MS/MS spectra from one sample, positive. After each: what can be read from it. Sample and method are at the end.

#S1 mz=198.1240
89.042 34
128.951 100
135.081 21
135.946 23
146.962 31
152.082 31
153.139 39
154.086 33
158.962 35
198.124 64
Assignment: Tentative composition C9H16N3O2+. The call may need more than this one scan. Some main peaks are unassigned, so the spectrum may be mixed. RT 1.1 min.

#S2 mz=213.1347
70.066 12 C4H8N+
72.081 6 C4H10N+
113.082 6 C4H9N4+
116.071 11 C5H10NO2+ (loss of C4H7N3)
125.071 9 C6H9N2O+ (loss of C3H8N2O)
126.022 13
168.113 9 C8H14N3O+ (loss of CH3NO)
195.077 7
195.124 11 C9H15N4O+ (loss of H2O)
213.135 100 precursor
Assignment: C9H17N4O2+; most likely C9H16N4O2 as [M+H]+. No structure assigned. RT 0.4 min.

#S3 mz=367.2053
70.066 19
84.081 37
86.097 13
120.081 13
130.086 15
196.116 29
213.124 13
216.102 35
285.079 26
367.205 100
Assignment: Low-mass fragments fit 130.086 C6H12NO2+, 120.081 C8H10N+, 86.097 C5H12N+, 84.081 C5H10N+, 70.066 C4H8N+. Formula candidates: C19H31N2O3S+, score 0.46. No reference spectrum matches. RT 2.4 min.

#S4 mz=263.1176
98.060 8 C5H8NO+
114.066 100 C4H8N3O+
120.081 4 C8H10N+
122.071 29 C6H8N3+
140.071 6 C7H10NO2+
144.048 7 C6H10NOS+
152.071 7 C8H10NO2+
216.123 5
218.093 8
263.118 16 precursor
Assignment: Tentative composition C9H19N4O3S+. The call may need more than this one scan. RT 0.5 min.
Ranked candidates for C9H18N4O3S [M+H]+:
41% CSCCC(NC(=O)CN(C)C(=N)N)C(=O)O
59% none of these

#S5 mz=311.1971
70.066 14 C4H8N+
84.081 45 C5H10N+
94.065 7 C6H8N+
116.071 8 C5H10NO2+
121.065 8 C8H9O+
126.055 9 C6H8NO2+
194.118 100 C11H16NO2+
195.121 15
207.113 10 C11H15N2O2+
311.197 23 precursor
Assignment: Tentative composition C16H27N2O4+. RT 2.5 min.

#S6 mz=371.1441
70.065 51 C4H8N+
84.081 35 C5H10N+
86.097 23 C5H12N+
97.029 22 C5H5O2+
116.071 63 C5H10NO2+
120.081 35 C8H10N+
164.071 61 C9H10NO2+
166.087 31 C9H12NO2+
192.066 44 C10H10NO3+
227.103 100 C10H15N2O4+
Assignment: Tentative composition C16H23N2O8+. RT 0.5 min.

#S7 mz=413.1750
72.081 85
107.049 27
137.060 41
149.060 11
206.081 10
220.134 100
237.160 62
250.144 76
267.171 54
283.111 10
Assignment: Low-mass fragments fit 137.060 C8H9O2+, 107.049 C7H7O+, 72.081 C4H10N+. Formula candidates: C19H29N2O6S+, score 0.44. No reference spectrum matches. RT 2.9 min.

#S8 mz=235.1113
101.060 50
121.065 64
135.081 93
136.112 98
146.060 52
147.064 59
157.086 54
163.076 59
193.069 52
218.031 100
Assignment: Low-mass fragments fit 157.086 C8H13O3+, 135.081 C9H11O+, 121.065 C8H9O+, 101.060 C5H9O2+. No formula scored well. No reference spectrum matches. RT 2.3 min.

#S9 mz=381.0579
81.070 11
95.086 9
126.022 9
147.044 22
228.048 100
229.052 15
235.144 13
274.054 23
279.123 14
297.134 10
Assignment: Low-mass fragments fit 95.086 C7H11+, 81.070 C6H9+. Formula candidates: C16H17N2O5S2+, score 0.31. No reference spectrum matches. RT 3.2 min.

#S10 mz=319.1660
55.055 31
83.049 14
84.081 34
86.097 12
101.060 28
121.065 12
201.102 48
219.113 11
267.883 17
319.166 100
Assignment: Low-mass fragments fit 121.065 C8H9O+, 101.060 C5H9O2+, 86.097 C5H12N+, 84.081 C5H10N+, 83.049 C5H7O+, 55.055 C4H7+. Formula candidates: C17H23N2O4+, score 0.35. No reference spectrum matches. RT 1.2 min.

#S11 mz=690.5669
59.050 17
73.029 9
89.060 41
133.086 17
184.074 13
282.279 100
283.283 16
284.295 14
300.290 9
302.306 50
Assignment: Low-mass fragments fit 133.086 C6H13O3+, 89.060 C4H9O2+, 73.029 C3H5O2+, 59.050 C3H7O+. No formula scored well. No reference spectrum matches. RT 4.8 min.

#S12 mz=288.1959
55.055 15 C4H7+
81.070 18 C6H9+
85.029 17 C4H5O2+
93.070 12 C7H9+
95.086 16 C7H11+
101.060 21 C5H9O2+
133.101 15 C10H13+
188.144 38 C13H18N+
211.133 12
288.196 100 precursor
Assignment: Tentative composition C18H26NO2+. RT 3.3 min.

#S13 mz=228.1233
70.065 64 C4H8N+
84.081 41 C5H10N+
86.060 77 C4H8NO+
98.060 47 C5H8NO+
160.043 60
189.123 50
194.081 53 C10H12NO3+ (loss of CH6O)
211.108 92
212.092 68 C10H14NO4+ (loss of CH4)
213.123 100
Assignment: Tentative composition C11H18NO4+. RT 0.4 min.

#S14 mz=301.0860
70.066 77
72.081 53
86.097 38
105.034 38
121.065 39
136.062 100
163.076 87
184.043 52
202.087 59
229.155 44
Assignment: Low-mass fragments fit 136.062 C5H6N5+, 121.065 C8H9O+, 86.097 C5H12N+, 72.081 C4H10N+, 70.066 C4H8N+. No formula scored well. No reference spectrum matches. RT 1.0 min.

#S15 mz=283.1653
83.061 12 C4H7N2+
101.060 7 C5H9O2+
105.070 7 C8H9+
134.097 17 C9H12N+
163.076 6 C10H11O2+
165.102 6 C9H13N2O+
183.113 16 C9H15N2O2+
188.071 5 C11H10NO2+ (loss of C3H13NO2)
266.925 6
283.165 100 precursor
Assignment: Tentative composition C14H23N2O4+. RT 0.9 min.

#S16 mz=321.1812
70.065 13 C4H8N+
84.081 16 C5H10N+
86.097 16 C5H12N+
98.060 14 C5H8NO+
116.071 11 C5H10NO2+
120.081 16 C8H10N+
128.107 19 C7H14NO+
177.103 19 C10H13N2O+
221.129 11 C12H17N2O2+
321.181 100 precursor
Assignment: Tentative composition C17H25N2O4+. RT 2.2 min.

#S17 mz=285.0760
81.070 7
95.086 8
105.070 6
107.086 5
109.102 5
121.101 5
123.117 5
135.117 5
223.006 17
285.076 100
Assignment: Low-mass fragments fit 105.070 C8H9+, 81.070 C6H9+. No formula scored well. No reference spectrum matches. RT 3.3 min.

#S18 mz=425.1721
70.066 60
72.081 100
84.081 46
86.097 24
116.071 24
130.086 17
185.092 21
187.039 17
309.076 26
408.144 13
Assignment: Low-mass fragments fit 130.086 C6H12NO2+, 116.071 C5H10NO2+, 86.097 C5H12N+, 84.081 C5H10N+, 72.081 C4H10N+, 70.066 C4H8N+. Formula candidates: C23H25N2O6+, score 0.29. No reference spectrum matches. RT 2.0 min.

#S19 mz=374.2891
62.061 100
67.055 30 C5H7+
81.070 24 C6H9+
83.086 19 C6H11+
93.070 20 C7H9+
95.086 41 C7H11+
105.034 26 C7H5O+
109.101 31 C8H13+
119.086 17 C9H11+
163.076 51 C10H11O2+
Assignment: Tentative composition C20H40NO5+. This scan alone may not settle the call. RT 5.8 min.

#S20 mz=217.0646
111.092 9 C6H11N2+
114.091 8 C6H12NO+
127.039 11 C6H7O3+ (loss of C2H6N2S)
154.087 7 C8H12NO2+ (loss of HNOS)
155.082 30 C7H11N2O2+ (loss of CH2OS)
156.090 43
174.103 7
189.069 100 C7H13N2O2S+ (loss of CO)
190.073 7
199.054 38 C8H11N2O2S+ (loss of H2O)
Assignment: C8H13N2O3S+; most likely C8H12N2O3S as [M+H]+. No structure assigned. RT 0.7 min.

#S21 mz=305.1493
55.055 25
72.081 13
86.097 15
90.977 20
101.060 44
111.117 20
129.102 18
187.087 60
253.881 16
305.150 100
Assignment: Low-mass fragments fit 129.102 C6H13N2O+, 111.117 C8H15+, 101.060 C5H9O2+, 86.097 C5H12N+, 72.081 C4H10N+, 55.055 C4H7+. Formula candidates: C16H21N2O4+, score 0.13. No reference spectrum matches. RT 1.0 min.

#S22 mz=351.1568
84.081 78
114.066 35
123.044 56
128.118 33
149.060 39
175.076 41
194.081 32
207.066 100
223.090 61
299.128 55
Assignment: Low-mass fragments fit 128.118 C6H14N3+, 123.044 C7H7O2+, 114.066 C4H8N3O+, 84.081 C5H10N+. No formula scored well. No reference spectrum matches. RT 2.4 min.

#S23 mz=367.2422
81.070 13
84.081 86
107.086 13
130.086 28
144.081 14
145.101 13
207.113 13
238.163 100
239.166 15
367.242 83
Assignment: Low-mass fragments fit 145.101 C11H13+, 144.081 C10H10N+, 130.086 C6H12NO2+, 107.086 C8H11+, 84.081 C5H10N+, 81.070 C6H9+. Formula candidates: C20H35N2O2S+, score 0.19. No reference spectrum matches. RT 2.8 min.

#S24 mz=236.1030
90.977 14
120.081 67 C8H10N+
137.108 69 C8H13N2+ (loss of C3HNO3)
166.086 79 C9H12NO2+ (loss of C2H2N2O)
175.087 15 C10H11N2O+ (loss of CH3NO2)
176.071 20 C10H10NO2+ (loss of CH4N2O)
192.066 32 C10H10NO3+ (loss of CH4N2)
218.093 67 C11H12N3O2+ (loss of H2O)
221.128 15
236.103 100 precursor
Assignment: Tentative composition C11H14N3O3+. The call may need more than this one scan. RT 1.0 min.
Ranked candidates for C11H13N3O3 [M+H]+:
35% 4-[(2-oxo-1,3-dihydrobenzimidazol-5-yl)amino]butanoic acid, O=C(O)CCCNc1ccc2[nH]c(=O)[nH]c2c1
65% none of these

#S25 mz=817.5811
72.081 18
81.070 15 C6H9+
159.117 25 C12H15+
161.132 19 C12H17+
355.264 100 C24H35O2+
356.267 30
361.285 48
373.274 44 C24H37O3+
379.296 52
441.218 15
Assignment: Tentative composition C48H81O10+. This scan alone may not settle the call. RT 3.8 min.

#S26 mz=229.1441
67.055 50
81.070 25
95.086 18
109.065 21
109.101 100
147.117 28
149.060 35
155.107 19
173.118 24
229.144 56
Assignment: Low-mass fragments fit 173.118 C9H17O3+, 155.107 C9H15O2+, 109.101 C8H13+, 109.065 C7H9O+, 95.086 C7H11+, 81.070 C6H9+, 67.055 C5H7+. No formula scored well. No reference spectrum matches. RT 2.9 min.

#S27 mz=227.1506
85.065 10 C5H9O+
90.977 7
105.034 14 C7H5O+
125.082 14 C5H9N4+
149.060 51
149.096 7
163.940 8
181.145 78 C9H17N4+ (loss of CH2O2)
209.118 6
227.150 100 precursor
Assignment: Tentative composition C10H19N4O2+. The call may need more than this one scan. RT 1.5 min.

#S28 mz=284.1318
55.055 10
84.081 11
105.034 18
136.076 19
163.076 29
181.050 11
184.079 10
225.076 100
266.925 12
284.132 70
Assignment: Low-mass fragments fit 136.076 C8H10NO+, 84.081 C5H10N+, 55.055 C4H7+. No formula scored well. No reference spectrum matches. RT 1.2 min.

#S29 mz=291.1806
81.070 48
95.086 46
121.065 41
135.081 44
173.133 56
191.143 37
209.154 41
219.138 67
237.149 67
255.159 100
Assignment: Mass differences fit 2 H2O to 255.159, 3 H2O to 237.149. Low-mass fragments fit 95.086 C7H11+, 81.070 C6H9+. No formula scored well. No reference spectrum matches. RT 2.8 min.

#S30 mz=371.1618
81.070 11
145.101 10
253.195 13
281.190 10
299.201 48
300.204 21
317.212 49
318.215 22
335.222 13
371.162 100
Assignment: Low-mass fragments fit 145.101 C11H13+, 81.070 C6H9+. No formula scored well. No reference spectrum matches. RT 3.0 min.

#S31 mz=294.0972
69.034 40 C4H5O+
84.081 11 C5H10N+
86.097 9
101.060 8 C5H9O2+
136.076 100 C8H10NO+
162.055 48 C9H8NO2+
191.118 15
267.884 46
276.087 19 C14H14NO5+ (loss of H2O)
285.894 9
Assignment: C14H16NO6+; most likely C14H15NO6 as [M+H]+. No structure assigned. RT 1.5 min.

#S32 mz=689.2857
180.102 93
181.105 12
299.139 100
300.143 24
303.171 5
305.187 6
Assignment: Formula candidates: C33H45N4O10S+, score 0.10. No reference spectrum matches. RT 3.6 min.

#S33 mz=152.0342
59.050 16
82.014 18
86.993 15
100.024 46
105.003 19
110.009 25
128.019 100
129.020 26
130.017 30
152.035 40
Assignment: Low-mass fragments fit 59.050 C3H7O+. No formula scored well. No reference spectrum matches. RT 1.2 min.

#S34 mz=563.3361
60.081 34 C3H10N+
81.070 48 C6H9+
85.029 100 C4H5O2+
121.101 51
123.117 44 C9H15+
126.022 88 C2H8NO3S+
135.117 34 C10H15+
159.117 38 C12H15+
413.306 80
431.317 33
Assignment: C27H51N2O8S+; most likely C27H50N2O8S as [M+H]+. No structure assigned. RT 3.9 min.
Ranked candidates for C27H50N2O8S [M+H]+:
19% C[N+](C)(C)CC(CC(=O)[O-])OC(=O)CCCCCCCC=CCCCCCCCC(=O)NCCS(=O)(=O)O (in silico)
81% none of these

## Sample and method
Organism: Mus musculus
Mass spectrometer: Q Exactive
Run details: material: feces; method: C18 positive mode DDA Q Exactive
Dataset: Maternal Infant Mouse Antibiotics
Keywords: antibiotics, milk
Repository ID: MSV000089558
